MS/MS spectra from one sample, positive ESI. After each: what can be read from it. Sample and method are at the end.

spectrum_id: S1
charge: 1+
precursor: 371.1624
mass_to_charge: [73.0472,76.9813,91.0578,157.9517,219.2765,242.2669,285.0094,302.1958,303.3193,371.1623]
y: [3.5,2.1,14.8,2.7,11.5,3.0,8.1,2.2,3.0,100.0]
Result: Reads as siloxane background ion. A better scan would help confirm this. Elutes at 7.3 min.

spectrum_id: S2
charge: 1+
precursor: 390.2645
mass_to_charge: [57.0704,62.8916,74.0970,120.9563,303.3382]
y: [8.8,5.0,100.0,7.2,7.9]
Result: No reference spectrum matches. Candidate ion formulas, none certain: C23H36NO4+, score 0.11. By mass alone: 74.0970 C4H12N+, 57.0704 C4H9+. Elutes at 7.3 min.

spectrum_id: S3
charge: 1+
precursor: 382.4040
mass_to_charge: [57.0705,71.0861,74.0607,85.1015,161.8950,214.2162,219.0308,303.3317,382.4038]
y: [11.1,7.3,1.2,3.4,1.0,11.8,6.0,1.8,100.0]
assignment: ["C4H9+","C5H11+","C3H8NO+","C6H13+",null,"C13H28NO+",null,null,"C25H52NO+ (precursor)"]
Result: C25H52NO+; most likely C25H51NO as [M+H]+. No structure assigned. Elutes at 7.3 min.
Structure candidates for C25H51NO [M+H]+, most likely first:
0.21 N,N-didodecylformamide, CCCCCCCCCCCCN(C=O)CCCCCCCCCCCC
0.79 not listed

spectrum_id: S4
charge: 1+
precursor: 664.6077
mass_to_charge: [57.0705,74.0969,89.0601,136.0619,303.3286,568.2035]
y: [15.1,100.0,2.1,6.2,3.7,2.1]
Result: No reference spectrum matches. Formula: undetermined. By mass alone: 136.0619 C5H6N5+, 74.0969 C4H12N+. Elutes at 7.4 min.

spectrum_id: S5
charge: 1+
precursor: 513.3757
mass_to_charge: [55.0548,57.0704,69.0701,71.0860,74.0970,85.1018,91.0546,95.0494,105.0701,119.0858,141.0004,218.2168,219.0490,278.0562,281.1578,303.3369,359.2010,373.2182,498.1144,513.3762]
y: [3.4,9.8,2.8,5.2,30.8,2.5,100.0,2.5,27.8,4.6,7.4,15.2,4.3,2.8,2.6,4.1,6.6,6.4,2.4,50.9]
assignment: [null,"C4H9+",null,"C5H11+",null,null,"C7H7+",null,"C8H9+","C9H11+","C6H5O2S+",null,null,null,null,null,null,null,null,"C33H53O2S+ (precursor)"]
Result: Ion formula probably C33H53O2S+. Elutes at 7.4 min.
Structure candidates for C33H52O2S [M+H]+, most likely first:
0.19 CCCCCCCCCCCc1ccc(S(=O)(=O)c2ccc(CCCCCCCCCC)cc2)cc1 (in silico)
0.81 not listed

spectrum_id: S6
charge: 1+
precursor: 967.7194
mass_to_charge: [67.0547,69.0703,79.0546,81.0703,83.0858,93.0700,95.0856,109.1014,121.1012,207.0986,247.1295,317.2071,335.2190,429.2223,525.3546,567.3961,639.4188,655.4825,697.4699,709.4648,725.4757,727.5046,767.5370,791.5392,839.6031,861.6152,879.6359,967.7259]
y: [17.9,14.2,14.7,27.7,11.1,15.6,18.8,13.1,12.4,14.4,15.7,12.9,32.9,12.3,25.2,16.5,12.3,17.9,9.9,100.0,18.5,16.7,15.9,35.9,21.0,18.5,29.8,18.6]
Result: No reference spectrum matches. Formula: undetermined. By mass alone: 121.1012 C9H13+, 109.1014 C8H13+, 95.0856 C7H11+, 93.0700 C7H9+, 83.0858 C6H11+, 81.0703 C6H9+, 79.0546 C6H7+, 69.0703 C5H9+, 67.0547 C5H7+. Elutes at 7.4 min.

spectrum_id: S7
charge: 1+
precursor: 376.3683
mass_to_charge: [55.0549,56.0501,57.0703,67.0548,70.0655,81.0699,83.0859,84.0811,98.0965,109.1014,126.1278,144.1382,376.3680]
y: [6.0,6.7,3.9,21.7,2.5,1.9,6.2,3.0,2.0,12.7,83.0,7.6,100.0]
assignment: ["C4H7+","C3H6N+","C4H9+","C5H7+",null,null,"C6H11+",null,null,"C8H13+","C8H16N+",null,"C24H46N3+ (precursor)"]
Result: Ion formula probably C24H46N3+. Elutes at 7.5 min.
Structure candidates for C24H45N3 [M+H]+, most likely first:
0.48 2,4,6-triheptyl-1,3,5-triazine, CCCCCCCc1nc(CCCCCCC)nc(CCCCCCC)n1
0.52 not listed

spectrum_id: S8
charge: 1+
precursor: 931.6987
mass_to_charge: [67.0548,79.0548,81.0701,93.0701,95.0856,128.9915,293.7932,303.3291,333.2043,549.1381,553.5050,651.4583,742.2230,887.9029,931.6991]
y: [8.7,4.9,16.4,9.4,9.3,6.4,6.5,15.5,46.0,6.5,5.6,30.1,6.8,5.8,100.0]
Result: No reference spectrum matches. Formula: undetermined. By mass alone: 95.0856 C7H11+, 93.0701 C7H9+, 81.0701 C6H9+, 67.0548 C5H7+. Elutes at 7.6 min.

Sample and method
Sample origin: Streptomyces sp.
Acquired on: Q Exactive HF
Study: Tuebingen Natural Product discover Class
